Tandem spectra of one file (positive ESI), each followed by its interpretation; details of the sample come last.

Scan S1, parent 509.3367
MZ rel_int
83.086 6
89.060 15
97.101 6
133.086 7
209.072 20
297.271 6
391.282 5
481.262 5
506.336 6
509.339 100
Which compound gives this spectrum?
Low-mass fragments fit 97.101 C7H13+, 89.060 C4H9O2+, 83.086 C6H11+. No formula scored well. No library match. RT 1961 s.

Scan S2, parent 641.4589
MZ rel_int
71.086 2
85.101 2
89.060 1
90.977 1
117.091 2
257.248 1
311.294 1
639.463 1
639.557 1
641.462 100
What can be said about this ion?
Low-mass fragments fit 89.060 C4H9O2+, 85.101 C6H13+, 71.086 C5H11+. No formula scored well. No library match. RT 2066 s.

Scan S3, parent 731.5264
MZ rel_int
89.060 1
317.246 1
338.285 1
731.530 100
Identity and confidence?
Ion C38H76NaO11+, likely [M+Na]+ of C38H76O11; structure open. Another ion of the same compound would help confirm this. Confidence 0.80. RT 1987 s.

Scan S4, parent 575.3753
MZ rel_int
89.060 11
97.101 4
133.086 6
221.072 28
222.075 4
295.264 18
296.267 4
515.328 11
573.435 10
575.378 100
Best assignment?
Ion formula C28H56NaO10+; adduct and structure open. This scan alone may not settle the call. RT 1946 s.

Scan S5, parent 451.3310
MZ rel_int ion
391.312 5 C27H39N2+ (C2H4O2 lost)
419.307 100 C28H39N2O+ (CH4O lost)
420.310 31
421.313 5
451.333 47 C29H43N2O2+ precursor
What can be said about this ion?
Ion C29H43N2O2+, likely [M+H]+ of C29H42N2O2; structure open. Confidence 0.77. RT 1959 s.

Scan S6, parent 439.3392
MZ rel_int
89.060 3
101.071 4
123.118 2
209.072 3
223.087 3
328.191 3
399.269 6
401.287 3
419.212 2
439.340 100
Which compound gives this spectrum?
Low-mass fragments fit 123.118 C9H15+, 101.071 C4H9N2O+, 89.060 C4H9O2+. No formula scored well. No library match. RT 2032 s.

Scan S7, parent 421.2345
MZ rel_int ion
81.070 8 C6H9+
89.060 7
167.070 5 C9H11O3+
187.037 100 C9H8NaO3+
188.040 10
198.079 5
226.217 7
257.188 31 C16H26NaO+ (C9H8O3 lost)
258.192 5
421.236 4 C25H34NaO4+ precursor
Which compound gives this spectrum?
Best ion formula, uncertain: C25H34NaO4+. Confidence 0.51. RT 2039 s.

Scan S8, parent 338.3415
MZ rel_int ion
209.070 2
256.264 100 C16H34NO+ (C6H10 lost)
257.268 21
258.271 2
298.311 9 C19H40NO+ (C3H4 lost)
338.343 23 C22H44NO+ precursor
What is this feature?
[M+H]+ of C22H43NO; probably N-cyclohexylhexadecanamide, CCCCCCCCCCCCCCCC(=O)NC1CCCCC1 or a near isomer. Class: Fatty Acyls. Confidence 0.74. RT 2072 s.
Candidates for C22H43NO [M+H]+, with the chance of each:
74% N-cyclohexylhexadecanamide, CCCCCCCCCCCCCCCC(=O)NC1CCCCC1
26% something else

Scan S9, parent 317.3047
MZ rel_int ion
71.086 32 C5H11+
85.102 37 C6H13+
89.060 100
90.064 8
107.071 49 C4H11O3+
209.071 9
227.168 12
298.254 9
303.278 9
315.187 29
Annotation?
Ion C19H41O3+, likely [M+H]+ of C19H40O3; structure open. Confidence 0.84. RT 1963 s.
Candidates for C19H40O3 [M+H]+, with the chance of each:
14% 2-(2-pentadecoxyethoxy)ethanol, CCCCCCCCCCCCCCCOCCOCCO
86% something else

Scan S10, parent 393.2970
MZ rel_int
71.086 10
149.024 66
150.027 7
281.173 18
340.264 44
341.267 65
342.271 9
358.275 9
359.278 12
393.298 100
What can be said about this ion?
Best ion formula, uncertain: C22H42NaO4+. This scan alone may not settle the call. RT 2017 s.

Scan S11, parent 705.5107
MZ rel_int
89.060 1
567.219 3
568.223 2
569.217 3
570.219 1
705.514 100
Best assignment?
Ion formula C36H74NaO11+; adduct and structure open. Another ion of the same compound would help confirm this. RT 1971 s.

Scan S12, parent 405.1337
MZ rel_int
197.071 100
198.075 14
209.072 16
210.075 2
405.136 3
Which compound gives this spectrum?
No formula scored well. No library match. RT 1954 s.

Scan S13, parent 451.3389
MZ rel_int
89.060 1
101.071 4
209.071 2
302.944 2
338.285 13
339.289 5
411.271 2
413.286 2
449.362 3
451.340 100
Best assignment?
Low-mass fragments fit 101.071 C4H9N2O+, 89.060 C4H9O2+. No formula scored well. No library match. RT 2063 s.

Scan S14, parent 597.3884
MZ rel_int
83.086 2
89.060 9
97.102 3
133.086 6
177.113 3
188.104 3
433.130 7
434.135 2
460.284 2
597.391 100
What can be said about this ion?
Low-mass fragments fit 97.102 C7H13+, 89.060 C4H9O2+, 83.086 C6H11+. No formula scored well. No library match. RT 1947 s.

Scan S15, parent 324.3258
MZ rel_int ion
60.081 14 C3H10N+
69.070 23 C5H9+
71.086 17 C5H11+
83.086 28 C6H11+
85.101 15 C6H13+
86.060 66 C4H8NO+
97.102 24 C7H13+
142.123 15 C8H16NO+ (C13H26 lost)
282.280 35 C18H36NO+ (C3H6 lost)
324.327 100 C21H42NO+ precursor
Annotation?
A weak lead: FA 16:1 amide of isoamylamine, C21H41NO, [M+H]+. Confidence 0.71. RT 1956 s.

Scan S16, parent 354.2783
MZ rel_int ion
186.092 15 C12H12NO+ (C12H24 lost)
226.123 34 C15H16NO+ (C9H20 lost)
242.155 47 C16H20NO+ (C8H16 lost)
266.191 18 C19H24N+ (C5H12O lost)
282.186 18 C19H24NO+ (C5H12 lost)
296.202 18 C20H26NO+ (C4H10 lost)
298.217 100 C20H28NO+ (C4H8 lost)
299.221 25
338.249 11 C23H32NO+ (CH4 lost)
354.280 27 C24H36NO+ precursor
Annotation?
Ion C24H36NO+, likely [M+H]+ of C24H35NO; structure open. Confidence 0.82. RT 1981 s.

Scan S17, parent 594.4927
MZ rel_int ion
69.070 9 C5H9+
83.086 17 C6H11+
89.060 100
95.086 7 C7H11+
97.101 22 C7H13+
109.101 6 C8H13+
111.117 14 C8H15+
125.133 6 C9H17+
133.086 66
177.113 18
Identity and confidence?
[M+NH4]+ of C32H64O8; a weak lead is CCCCCCCCC=CCCCCCCCCOCCOCCOCCOCCOCCOCCOCCO or something close to it. Class: Organooxygen compounds. Confidence 0.59. RT 2006 s.
Candidates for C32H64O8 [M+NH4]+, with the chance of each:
59% CCCCCCCCC=CCCCCCCCCOCCOCCOCCOCCOCCOCCOCCO
41% something else

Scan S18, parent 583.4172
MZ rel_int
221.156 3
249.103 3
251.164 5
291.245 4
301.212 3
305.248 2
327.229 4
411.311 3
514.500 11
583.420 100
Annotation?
No formula scored well. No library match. RT 2046 s.

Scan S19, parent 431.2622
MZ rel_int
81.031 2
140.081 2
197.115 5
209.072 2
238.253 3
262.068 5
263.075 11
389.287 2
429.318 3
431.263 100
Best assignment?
No formula scored well. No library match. RT 2085 s.

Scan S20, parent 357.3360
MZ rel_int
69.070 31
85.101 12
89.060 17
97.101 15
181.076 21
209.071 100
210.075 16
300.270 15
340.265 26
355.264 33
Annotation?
Best ion formula, uncertain: C22H45O3+. Some main peaks are unassigned, so the spectrum may be mixed. RT 2026 s.

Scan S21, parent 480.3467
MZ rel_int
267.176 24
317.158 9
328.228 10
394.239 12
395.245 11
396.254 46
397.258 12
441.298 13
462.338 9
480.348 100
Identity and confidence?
Neutral losses: H2O to 462.338. Formula candidates: C31H46NO3+, score 0.85. If right, neutral C31H45NO3, [M+H]+. Under C31H46NO3+: assigned ions: 462.338 C31H44NO2+, 396.254 C25H34NO3+, 394.239 C25H32NO3+, 328.228 C21H30NO2+, 267.176 C19H23O+. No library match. RT 2074 s.

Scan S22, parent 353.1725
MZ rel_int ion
134.095 4
187.037 100 C9H8NaO3+ (C11H18O lost)
188.041 12
209.072 13
222.080 4
266.190 8
267.197 7
268.303 3
321.197 7
353.174 3 C20H26NaO4+ precursor
What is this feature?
Ion C20H26NaO4+, likely [M+Na]+ of C20H26O4; structure open. Confidence 0.72. RT 2041 s.

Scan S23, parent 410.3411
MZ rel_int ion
209.072 10
210.075 3
223.088 3
296.202 30 C20H26NO+ (C8H18 lost)
297.205 9
298.217 100 C20H28NO+ (C8H16 lost)
299.221 21
338.250 4 C23H32NO+ (C5H12 lost)
408.325 4
410.343 26 C28H44NO+ precursor
Best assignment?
Best ion formula, uncertain: C28H44NO+. Confidence 0.68. RT 2029 s.

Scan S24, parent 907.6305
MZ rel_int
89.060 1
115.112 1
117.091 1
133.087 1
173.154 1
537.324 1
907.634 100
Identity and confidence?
Likely siloxane background ion. This scan alone may not settle the call. Confidence 0.93. RT 1973 s.

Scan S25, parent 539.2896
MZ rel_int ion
235.088 9 C15H11N2O+
248.095 37 C16H12N2O+•
249.100 9
262.111 11 C17H14N2O+•
264.126 100 C17H16N2O+•
265.130 20
291.150 26 C19H19N2O+
292.154 7
464.211 13 C30H28N2O3+•
507.265 16 C33H35N2O3+ (CH4O lost)
Which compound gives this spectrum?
Best ion formula, uncertain: C34H39N2O4+. Confidence 0.58. RT 1947 s.
Candidates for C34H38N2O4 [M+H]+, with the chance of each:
29% CC(C)C1CCC1C1CCC1c1cc2cc(COc3ccccc3CC(=O)O)cc(-c3ccnc(CN)c3)c2o1
71% something else

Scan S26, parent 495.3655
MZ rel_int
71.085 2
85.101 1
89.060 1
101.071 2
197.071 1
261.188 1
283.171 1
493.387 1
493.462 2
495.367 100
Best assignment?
Low-mass fragments fit 101.071 C4H9N2O+, 89.060 C4H9O2+, 85.101 C6H13+, 71.085 C5H11+. No formula scored well. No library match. RT 2054 s.

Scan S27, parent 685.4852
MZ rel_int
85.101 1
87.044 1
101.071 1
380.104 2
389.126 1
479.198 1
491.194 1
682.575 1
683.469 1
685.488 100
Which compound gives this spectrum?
Low-mass fragments fit 101.071 C4H9N2O+, 87.044 C4H7O2+, 85.101 C6H13+. No formula scored well. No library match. RT 2065 s.

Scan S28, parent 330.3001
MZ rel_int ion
69.070 13 C5H9+
71.086 9 C5H11+
89.042 10
128.144 28 C8H18N+
142.159 62 C9H20N+ (C10H20O3 lost)
184.206 15 C12H26N+ (C7H14O3 lost)
204.088 14
240.269 100 C16H34N+ (C3H6O3 lost)
241.273 16
328.350 12
What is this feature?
Ion C19H40NO3+, likely [M+H]+ of C19H39NO3; structure open. Confidence 0.81. RT 2033 s.

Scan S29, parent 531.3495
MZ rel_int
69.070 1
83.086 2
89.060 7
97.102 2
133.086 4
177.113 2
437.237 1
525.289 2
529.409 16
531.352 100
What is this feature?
Low-mass fragments fit 97.102 C7H13+, 89.060 C4H9O2+, 83.086 C6H11+, 69.070 C5H9+. No formula scored well. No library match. RT 1958 s.

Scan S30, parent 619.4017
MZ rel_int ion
83.085 2 C6H11+
89.060 9 C4H9O2+
97.101 2 C7H13+
133.086 6 C6H13O3+
177.113 3 C8H17O4+
188.104 3
221.155 3 C14H21O2+
305.248 4 C20H33O2+
617.462 22
619.405 100
Best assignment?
Best ion formula, uncertain: C30H60NaO11+. Confidence 0.61. RT 1941 s.

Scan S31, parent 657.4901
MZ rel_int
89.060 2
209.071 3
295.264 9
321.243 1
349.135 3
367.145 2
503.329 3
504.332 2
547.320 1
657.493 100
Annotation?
Low-mass fragments fit 89.060 C4H9O2+. No formula scored well. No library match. RT 2046 s.

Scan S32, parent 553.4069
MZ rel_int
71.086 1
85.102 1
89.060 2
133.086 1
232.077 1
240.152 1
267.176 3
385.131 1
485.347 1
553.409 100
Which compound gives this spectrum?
Neutral losses: C5H8 to 485.347. Low-mass fragments fit 89.060 C4H9O2+, 85.102 C6H13+, 71.086 C5H11+. No formula scored well. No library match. RT 2081 s.

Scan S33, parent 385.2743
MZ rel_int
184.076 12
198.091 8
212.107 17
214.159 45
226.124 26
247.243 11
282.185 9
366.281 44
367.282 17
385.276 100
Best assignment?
No formula scored well. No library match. RT 2030 s.

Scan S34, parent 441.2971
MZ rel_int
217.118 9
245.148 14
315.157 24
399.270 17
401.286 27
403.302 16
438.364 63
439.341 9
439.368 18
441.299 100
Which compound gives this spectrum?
Ion formula C26H42NaO4+; adduct and structure open. Some main peaks are unassigned, so the spectrum may be mixed. RT 2080 s.

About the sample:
Organism: Pseudomonas aurantiaca
Acquired on: maXis
Study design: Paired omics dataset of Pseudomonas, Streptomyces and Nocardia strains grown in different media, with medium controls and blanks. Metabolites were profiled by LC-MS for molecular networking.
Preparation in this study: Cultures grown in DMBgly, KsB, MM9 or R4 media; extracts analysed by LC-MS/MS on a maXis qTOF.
Strain: PB-St2
Project: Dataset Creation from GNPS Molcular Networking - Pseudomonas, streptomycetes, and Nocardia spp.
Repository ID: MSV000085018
